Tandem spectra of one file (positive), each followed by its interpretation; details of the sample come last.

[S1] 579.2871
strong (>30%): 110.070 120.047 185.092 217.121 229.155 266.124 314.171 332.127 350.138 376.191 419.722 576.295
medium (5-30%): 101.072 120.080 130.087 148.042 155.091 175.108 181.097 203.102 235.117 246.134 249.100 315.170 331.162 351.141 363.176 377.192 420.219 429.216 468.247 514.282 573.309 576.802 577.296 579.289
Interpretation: Likely formula C24H43N5O9S ([M+H]+, ion C24H44N5O9S+). The selected precursor is its M+1 isotope peak. (p = 0.70). Observed at 2.0 min.

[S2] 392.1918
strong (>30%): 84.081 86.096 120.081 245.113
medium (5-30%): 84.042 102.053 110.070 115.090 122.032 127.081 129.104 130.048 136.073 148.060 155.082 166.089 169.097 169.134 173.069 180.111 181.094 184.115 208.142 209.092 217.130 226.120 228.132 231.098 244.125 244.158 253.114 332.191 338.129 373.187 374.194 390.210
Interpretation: Fragments with one fitting formula: 86.096 C5H12N+, 84.081 C5H10N+. No formula scored well. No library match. Observed at 2.0 min.

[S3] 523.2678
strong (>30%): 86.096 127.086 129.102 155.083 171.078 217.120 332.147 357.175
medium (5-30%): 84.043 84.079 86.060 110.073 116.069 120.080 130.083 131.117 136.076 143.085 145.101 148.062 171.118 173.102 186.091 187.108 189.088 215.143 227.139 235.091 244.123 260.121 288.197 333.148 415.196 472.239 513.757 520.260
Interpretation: Fragments with one fitting formula: 173.102 C6H13N4O2+, 145.101 C11H13+, 143.085 C11H11+, 116.069 C5H10NO2+, 86.096 C5H12N+, 86.060 C4H8NO+. No formula scored well. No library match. Observed at 2.0 min.

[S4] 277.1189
strong (>30%): 120.080
medium (5-30%): 84.046 84.075 85.071 86.096 [C5H12N+ (C9H5NO4 lost)] 95.059 [C5H7N2+ (C9H10O4 lost)] 100.041 110.075 114.067 116.075 121.084 124.006 129.102 [C6H13N2O+ (C8H4O3 lost)] 130.065 [C9H8N+ (C5H9NO4 lost)] 136.074 [C8H10NO+ (C6H7NO3 lost)] 149.072 154.037 169.099 169.132 170.061 172.074 185.093 [C8H13N2O3+ (C6H4O lost)] 188.072 192.067 193.095 199.079 205.094 217.138 223.057 228.073 231.116 234.164 258.120 259.107 [C14H15N2O3+ (H2O lost)] 260.108 260.145
Interpretation: Likely formula C14H16N2O4 ([M+H]+, ion C14H17N2O4+). Likely class: Carboxylic acids and derivatives. (p = 0.84). Observed at 2.0 min.

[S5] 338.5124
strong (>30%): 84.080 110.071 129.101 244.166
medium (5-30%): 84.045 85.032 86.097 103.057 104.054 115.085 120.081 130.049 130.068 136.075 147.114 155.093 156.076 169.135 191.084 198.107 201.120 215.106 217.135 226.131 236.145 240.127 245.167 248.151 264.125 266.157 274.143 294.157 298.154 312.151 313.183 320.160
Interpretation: Fragments with one fitting formula: 115.085 C5H11N2O+, 86.097 C5H12N+, 84.080 C5H10N+, 84.045 C4H6NO+. No formula scored well. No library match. Observed at 2.0 min.

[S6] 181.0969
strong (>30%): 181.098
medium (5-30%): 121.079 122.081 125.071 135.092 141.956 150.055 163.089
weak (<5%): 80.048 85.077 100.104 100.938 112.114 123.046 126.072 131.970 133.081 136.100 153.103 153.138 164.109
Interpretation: The ion is C9H13N2O2+. Possibly formed in the source. Observed at 2.1 min.

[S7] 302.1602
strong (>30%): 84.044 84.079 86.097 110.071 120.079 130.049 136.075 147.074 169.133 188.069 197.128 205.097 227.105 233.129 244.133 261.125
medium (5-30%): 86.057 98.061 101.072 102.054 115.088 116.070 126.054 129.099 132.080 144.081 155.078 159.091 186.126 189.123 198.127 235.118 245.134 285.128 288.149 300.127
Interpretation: Fragments with one fitting formula: 144.081 C10H10N+, 132.080 C9H10N+, 130.049 C5H8NO3+, 116.070 C5H10NO2+, 102.054 C4H8NO2+, 101.072 C4H9N2O+, 98.061 C5H8NO+, 86.097 C5H12N+, 84.079 C5H10N+, 84.044 C4H6NO+. Ranked ion formulas (unconfirmed): C15H20N5O2+, score 0.22. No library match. Observed at 2.1 min.

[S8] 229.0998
strong (>30%): 181.097 [C9H13N2O2+ (CH4S lost)]
medium (5-30%): 125.070 [C6H9N2O+ (C4H8OS lost)] 158.096 182.100 214.087
weak (<5%): 130.066 [C9H8N+ (CH9NO2S lost)] 153.099 229.099 [C10H17N2O2S+ (precursor)]
Interpretation: [M+H]+ of C10H16N2O2S; a weak lead is cyclo(methionylpropyl), CSCCC1NC(=O)C2CCCN2C1=O or something close to it. Likely class: Carboxylic acids and derivatives. (p = 0.63). Observed at 2.1 min.
Possible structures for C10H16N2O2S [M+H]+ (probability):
0.63 cyclo(methionylpropyl), CSCCC1NC(=O)C2CCCN2C1=O
0.37 none of these

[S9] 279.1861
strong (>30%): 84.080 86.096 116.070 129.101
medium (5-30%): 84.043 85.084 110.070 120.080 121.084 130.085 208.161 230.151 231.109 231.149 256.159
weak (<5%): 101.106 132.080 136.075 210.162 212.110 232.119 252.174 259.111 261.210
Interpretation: Best ion formula, uncertain: C19H23N2+. This scan alone may not settle the call. Some main peaks are unassigned, so the spectrum may be mixed. Observed at 2.1 min.

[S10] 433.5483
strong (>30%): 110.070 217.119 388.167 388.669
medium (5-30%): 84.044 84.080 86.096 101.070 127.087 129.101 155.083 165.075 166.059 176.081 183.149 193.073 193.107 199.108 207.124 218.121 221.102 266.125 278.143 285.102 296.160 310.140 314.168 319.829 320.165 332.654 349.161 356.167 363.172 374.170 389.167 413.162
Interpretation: Fragments with one fitting formula: 101.070 C4H9N2O+, 86.096 C5H12N+, 84.080 C5H10N+, 84.044 C4H6NO+. No formula scored well. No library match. Observed at 2.2 min.

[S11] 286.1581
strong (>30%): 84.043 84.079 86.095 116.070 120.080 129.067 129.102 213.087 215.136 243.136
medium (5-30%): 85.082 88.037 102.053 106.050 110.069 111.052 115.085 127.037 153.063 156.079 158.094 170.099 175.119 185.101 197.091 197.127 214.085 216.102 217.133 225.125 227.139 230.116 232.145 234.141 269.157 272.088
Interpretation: Fragments with one fitting formula: 116.070 C5H10NO2+, 115.085 C5H11N2O+, 86.095 C5H12N+, 84.079 C5H10N+. No formula scored well. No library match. Observed at 2.2 min.

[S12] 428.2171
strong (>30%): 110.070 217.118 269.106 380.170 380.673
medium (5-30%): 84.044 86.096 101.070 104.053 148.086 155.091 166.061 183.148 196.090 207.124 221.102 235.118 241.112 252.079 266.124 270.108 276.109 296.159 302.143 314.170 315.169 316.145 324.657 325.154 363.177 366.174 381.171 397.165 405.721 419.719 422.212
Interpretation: Fragments with one fitting formula: 101.070 C4H9N2O+, 86.096 C5H12N+, 84.044 C4H6NO+. No formula scored well. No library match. Observed at 2.2 min.

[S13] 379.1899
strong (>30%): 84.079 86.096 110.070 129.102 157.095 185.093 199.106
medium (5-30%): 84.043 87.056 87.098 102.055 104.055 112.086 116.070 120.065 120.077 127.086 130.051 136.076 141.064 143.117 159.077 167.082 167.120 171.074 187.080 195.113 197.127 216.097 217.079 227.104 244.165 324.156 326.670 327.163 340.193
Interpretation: Fragments with one fitting formula: 136.076 C8H10NO+, 116.070 C5H10NO2+, 102.055 C4H8NO2+, 87.056 C3H7N2O+, 86.096 C5H12N+, 84.079 C5H10N+. No formula scored well. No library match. Observed at 2.3 min.

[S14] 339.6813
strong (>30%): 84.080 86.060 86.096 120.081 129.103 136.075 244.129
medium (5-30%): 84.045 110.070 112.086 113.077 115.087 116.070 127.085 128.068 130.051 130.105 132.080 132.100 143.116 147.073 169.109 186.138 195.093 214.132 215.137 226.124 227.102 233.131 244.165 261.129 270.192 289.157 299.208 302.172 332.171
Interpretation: Fragments with one fitting formula: 132.080 C9H10N+, 129.103 C6H13N2O+, 116.070 C5H10NO2+, 115.087 C5H11N2O+, 86.096 C5H12N+, 86.060 C4H8NO+, 84.080 C5H10N+, 84.045 C4H6NO+. No formula scored well. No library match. Observed at 2.3 min.

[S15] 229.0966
strong (>30%): 167.072 [C12H9N+•] 182.095 183.091 [C12H11N2+ (CH2O2 lost)] 229.096 [C13H13N2O2+ (precursor)]
medium (5-30%): 86.095 115.054 [C9H7+ (C4H6N2O2 lost)] 141.064 168.080 [C12H10N+ (CH3NO2 lost)] 184.093 189.104
weak (<5%): 111.984 116.064 118.057 132.101 133.074 143.067 143.117 144.057 154.058 169.088 178.132 181.099 183.053 186.088 188.063
Interpretation: Likely formula C13H12N2O2 ([M+H]+, ion C13H13N2O2+). (p = 0.85). Observed at 2.3 min.

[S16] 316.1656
strong (>30%): 84.044 [C4H6NO+] 84.080 [C5H10N+] 86.096 [C5H12N+] 102.054 [C4H8NO2+] 114.065 [C4H8N3O+] 120.080 129.103 [C6H13N2O+ (C11H9NO2 lost)] 130.050 [C5H8NO3+ (C12H14N2 lost)] 272.134
medium (5-30%): 85.084 86.060 [C4H8NO+] 104.051 110.070 [C5H8N3+] 112.085 [C5H10N3+] 115.070 115.086 [C5H11N2O+] 121.082 128.068 130.107 139.085 143.116 147.065 183.124 186.128 [C13H16N+ (C4H6N2O3 lost)] 188.096 200.149 201.129 211.142 [C11H19N2O2+ (C6H3NO lost)] 213.090 [C14H13O2+ (C3H9N3O lost)] 217.118 222.126 [C16H16N+ (CH6N2O3 lost)] 223.106 [C11H15N2O3+ (C6H7N lost)] 227.108 229.156 240.132 [C11H18N3O3+ (C6H4 lost)] 241.134 [C15H17N2O+ (C2H5NO2 lost)]
Interpretation: Best ion formula, uncertain: C17H22N3O3+. This ion alone may not settle the call. (p = 0.52). Observed at 2.3 min.

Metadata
Study organism: Homo sapiens
Instrument: maXis
Run details: method: C18 reverse phase, positive ESI, maXis Impact HD; medium: reinforced clostridial medium; strain: Lactobacillus rhamnosus LMS2-1; material: culture supernatant; extract: SPE, 100% methanol elution; setting: aerobic
Title: HMP cultures full set
Repository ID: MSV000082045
